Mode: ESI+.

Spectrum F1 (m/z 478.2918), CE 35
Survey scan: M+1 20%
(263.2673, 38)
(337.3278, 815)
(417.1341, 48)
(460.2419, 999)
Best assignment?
Best ion formula, uncertain: C23H45NO7P+. This scan alone may not settle the call. Much of the strong signal is not assigned to this ion. RT = 4763 s

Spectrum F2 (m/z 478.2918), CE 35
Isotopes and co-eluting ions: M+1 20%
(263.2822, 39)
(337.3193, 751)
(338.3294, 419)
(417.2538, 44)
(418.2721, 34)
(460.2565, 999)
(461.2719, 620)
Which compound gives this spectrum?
Best ion formula, uncertain: C23H45NO7P+. This scan alone may not settle the call. RT = 4764 s

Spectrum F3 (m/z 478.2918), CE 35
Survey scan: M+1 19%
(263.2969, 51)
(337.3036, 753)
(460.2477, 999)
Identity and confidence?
Best ion formula, uncertain: C23H45NO7P+. This scan alone may not settle the call. Much of the strong signal is not assigned to this ion. RT = 4765 s

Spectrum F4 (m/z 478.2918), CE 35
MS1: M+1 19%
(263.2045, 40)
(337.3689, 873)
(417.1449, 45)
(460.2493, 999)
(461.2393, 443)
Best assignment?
Best ion formula, uncertain: C23H45NO7P+. This scan alone may not settle the call. Much of the strong signal is not assigned to this ion. RT = 4765 s

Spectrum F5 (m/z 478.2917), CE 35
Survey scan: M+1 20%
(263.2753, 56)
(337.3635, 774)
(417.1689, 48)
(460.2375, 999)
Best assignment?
Best ion formula, uncertain: C23H45NO7P+. This scan alone may not settle the call. Much of the strong signal is not assigned to this ion. RT = 4767 s

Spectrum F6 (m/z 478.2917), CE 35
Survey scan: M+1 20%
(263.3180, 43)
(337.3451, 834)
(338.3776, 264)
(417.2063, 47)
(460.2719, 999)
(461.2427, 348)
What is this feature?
Best ion formula, uncertain: C23H45NO7P+. This scan alone may not settle the call. Much of the strong signal is not assigned to this ion. RT = 4767 s

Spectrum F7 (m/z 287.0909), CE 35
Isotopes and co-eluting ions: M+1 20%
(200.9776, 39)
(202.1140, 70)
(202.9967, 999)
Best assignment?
Ranked ion formulas (unconfirmed): C16H15O5+ (score 0.78, explains 55%). The first would be C16H14O5 as [M+H]+. RT = 4767 s

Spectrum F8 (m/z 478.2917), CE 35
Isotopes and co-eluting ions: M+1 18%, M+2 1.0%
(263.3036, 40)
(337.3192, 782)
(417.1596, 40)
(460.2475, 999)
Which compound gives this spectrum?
Best ion formula, uncertain: C23H45NO7P+. This scan alone may not settle the call. Much of the strong signal is not assigned to this ion. RT = 4769 s

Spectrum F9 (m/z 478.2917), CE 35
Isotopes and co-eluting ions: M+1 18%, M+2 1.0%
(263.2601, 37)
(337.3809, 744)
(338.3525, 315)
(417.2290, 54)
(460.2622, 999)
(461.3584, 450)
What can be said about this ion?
Best ion formula, uncertain: C23H45NO7P+. This scan alone may not settle the call. Much of the strong signal is not assigned to this ion. RT = 4769 s

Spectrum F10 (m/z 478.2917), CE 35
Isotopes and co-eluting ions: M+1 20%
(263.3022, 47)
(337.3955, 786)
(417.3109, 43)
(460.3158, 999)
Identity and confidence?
Best ion formula, uncertain: C23H45NO7P+. This scan alone may not settle the call. Much of the strong signal is not assigned to this ion. RT = 4771 s

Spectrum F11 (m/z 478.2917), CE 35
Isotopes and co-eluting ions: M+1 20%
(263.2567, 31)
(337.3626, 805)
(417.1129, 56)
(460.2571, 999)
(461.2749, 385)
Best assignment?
Best ion formula, uncertain: C23H45NO7P+. This scan alone may not settle the call. Much of the strong signal is not assigned to this ion. RT = 4771 s

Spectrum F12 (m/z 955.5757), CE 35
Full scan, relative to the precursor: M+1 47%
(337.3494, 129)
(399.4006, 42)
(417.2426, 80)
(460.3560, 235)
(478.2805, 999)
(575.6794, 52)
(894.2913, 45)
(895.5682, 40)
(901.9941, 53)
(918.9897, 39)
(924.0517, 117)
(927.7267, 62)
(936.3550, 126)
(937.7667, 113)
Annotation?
A weak lead: LPE 18:2, C23H44NO7P, [2M+H]+. Another ion of the same compound would help confirm this. Estimated probability 0.59. RT = 4771 s

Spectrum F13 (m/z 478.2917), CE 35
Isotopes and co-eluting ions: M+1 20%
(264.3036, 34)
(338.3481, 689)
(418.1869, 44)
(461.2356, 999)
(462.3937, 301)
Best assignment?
Best ion formula, uncertain: C23H45NO7P+. This scan alone may not settle the call. Much of the strong signal is not assigned to this ion. RT = 4772 s

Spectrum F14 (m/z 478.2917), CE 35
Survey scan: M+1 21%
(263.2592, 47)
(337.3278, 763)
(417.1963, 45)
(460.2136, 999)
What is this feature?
Best ion formula, uncertain: C23H45NO7P+. This scan alone may not settle the call. Much of the strong signal is not assigned to this ion. RT = 4772 s

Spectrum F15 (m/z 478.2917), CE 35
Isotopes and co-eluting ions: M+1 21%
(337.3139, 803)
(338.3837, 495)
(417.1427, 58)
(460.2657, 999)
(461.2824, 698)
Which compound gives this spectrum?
Best ion formula, uncertain: C23H45NO7P+. This scan alone may not settle the call. Much of the strong signal is not assigned to this ion. RT = 4772 s

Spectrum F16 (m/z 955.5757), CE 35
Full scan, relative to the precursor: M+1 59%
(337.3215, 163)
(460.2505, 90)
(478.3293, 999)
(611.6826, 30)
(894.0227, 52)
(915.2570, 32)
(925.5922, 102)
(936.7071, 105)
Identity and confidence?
A weak lead: LPE 18:2, C23H44NO7P, [2M+H]+. Another ion of the same compound would help confirm this. Estimated probability 0.60. RT = 4773 s.
Fragment ions: 337.3215 = C21H41N2O+ | 478.3293 = C24H49NO6P+

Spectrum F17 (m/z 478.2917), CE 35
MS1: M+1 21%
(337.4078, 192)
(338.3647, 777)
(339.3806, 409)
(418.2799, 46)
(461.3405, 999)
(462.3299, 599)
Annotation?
Best ion formula, uncertain: C23H45NO7P+. This scan alone may not settle the call. Much of the strong signal is not assigned to this ion. RT = 4773 s

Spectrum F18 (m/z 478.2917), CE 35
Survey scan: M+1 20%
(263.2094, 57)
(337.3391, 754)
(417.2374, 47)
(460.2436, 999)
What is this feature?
Best ion formula, uncertain: C23H45NO7P+. This scan alone may not settle the call. Much of the strong signal is not assigned to this ion. RT = 4774 s

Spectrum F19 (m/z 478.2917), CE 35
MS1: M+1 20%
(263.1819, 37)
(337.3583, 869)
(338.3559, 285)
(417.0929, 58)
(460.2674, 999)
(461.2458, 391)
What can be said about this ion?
Best ion formula, uncertain: C23H45NO7P+. This scan alone may not settle the call. Much of the strong signal is not assigned to this ion. RT = 4774 s

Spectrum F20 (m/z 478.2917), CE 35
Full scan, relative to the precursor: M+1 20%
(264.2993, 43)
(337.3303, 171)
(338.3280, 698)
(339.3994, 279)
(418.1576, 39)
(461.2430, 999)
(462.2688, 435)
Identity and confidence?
Best ion formula, uncertain: C23H45NO7P+. This scan alone may not settle the call. Much of the strong signal is not assigned to this ion. RT = 4775 s

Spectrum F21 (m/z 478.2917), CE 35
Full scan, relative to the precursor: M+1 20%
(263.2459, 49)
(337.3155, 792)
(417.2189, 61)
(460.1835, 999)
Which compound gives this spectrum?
Best ion formula, uncertain: C23H45NO7P+. This scan alone may not settle the call. Much of the strong signal is not assigned to this ion. RT = 4776 s

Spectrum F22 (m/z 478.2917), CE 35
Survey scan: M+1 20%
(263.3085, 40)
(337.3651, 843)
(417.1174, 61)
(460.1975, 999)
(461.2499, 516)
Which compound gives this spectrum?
Best ion formula, uncertain: C23H45NO7P+. This scan alone may not settle the call. Much of the strong signal is not assigned to this ion. RT = 4776 s

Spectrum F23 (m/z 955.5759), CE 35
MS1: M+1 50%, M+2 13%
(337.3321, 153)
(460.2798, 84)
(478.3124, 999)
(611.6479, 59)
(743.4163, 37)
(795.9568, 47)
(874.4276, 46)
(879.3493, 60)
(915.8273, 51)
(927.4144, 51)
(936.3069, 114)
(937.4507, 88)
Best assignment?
A weak lead: LPE 18:2, C23H44NO7P, [2M+H]+. Another ion of the same compound would help confirm this. Estimated probability 0.53. RT = 4776 s.
Fragment ions: 611.6479 = C44H83+

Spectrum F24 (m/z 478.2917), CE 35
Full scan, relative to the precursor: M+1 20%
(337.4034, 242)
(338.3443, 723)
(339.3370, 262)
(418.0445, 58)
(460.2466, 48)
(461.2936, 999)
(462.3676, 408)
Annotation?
Best ion formula, uncertain: C23H45NO7P+. This scan alone may not settle the call. RT = 4776 s

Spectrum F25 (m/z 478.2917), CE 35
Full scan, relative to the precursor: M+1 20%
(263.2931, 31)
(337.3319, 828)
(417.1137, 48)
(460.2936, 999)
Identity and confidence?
Best ion formula, uncertain: C23H45NO7P+. This scan alone may not settle the call. Much of the strong signal is not assigned to this ion. RT = 4777 s

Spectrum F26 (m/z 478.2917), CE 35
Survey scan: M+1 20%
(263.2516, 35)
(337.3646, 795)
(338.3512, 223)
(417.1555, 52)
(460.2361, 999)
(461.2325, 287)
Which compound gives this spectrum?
Best ion formula, uncertain: C23H45NO7P+. This scan alone may not settle the call. Much of the strong signal is not assigned to this ion. RT = 4777 s

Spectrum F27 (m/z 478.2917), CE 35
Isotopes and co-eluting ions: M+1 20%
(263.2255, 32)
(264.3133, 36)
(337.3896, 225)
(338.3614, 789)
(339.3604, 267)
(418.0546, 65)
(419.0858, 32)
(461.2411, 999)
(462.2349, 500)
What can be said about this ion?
Best ion formula, uncertain: C23H45NO7P+. This scan alone may not settle the call. Much of the strong signal is not assigned to this ion. RT = 4778 s

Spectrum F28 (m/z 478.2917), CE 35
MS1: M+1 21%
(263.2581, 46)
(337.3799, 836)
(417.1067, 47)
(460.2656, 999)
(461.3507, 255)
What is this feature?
Best ion formula, uncertain: C23H45NO7P+. This scan alone may not settle the call. Much of the strong signal is not assigned to this ion. RT = 4779 s

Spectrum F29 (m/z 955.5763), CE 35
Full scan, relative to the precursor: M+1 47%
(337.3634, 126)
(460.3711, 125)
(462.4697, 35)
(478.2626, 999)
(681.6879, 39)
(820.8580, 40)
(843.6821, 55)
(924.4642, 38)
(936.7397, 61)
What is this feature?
A weak lead: LPE 18:2, C23H44NO7P, [2M+H]+. Another ion of the same compound would help confirm this. Estimated probability 0.57. RT = 4779 s

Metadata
Listed for the study as a whole: Petroselinum crispum, blank sample
Instrument: LTQ-FT (Thermo Fisher Scientific)
Run details: tissue: shoot; cultivar: Paramount; organism: Petroselinum crispum; treatment: cultivation shelf grown, 34S labeled
Project: LC-MS analysis of parsley
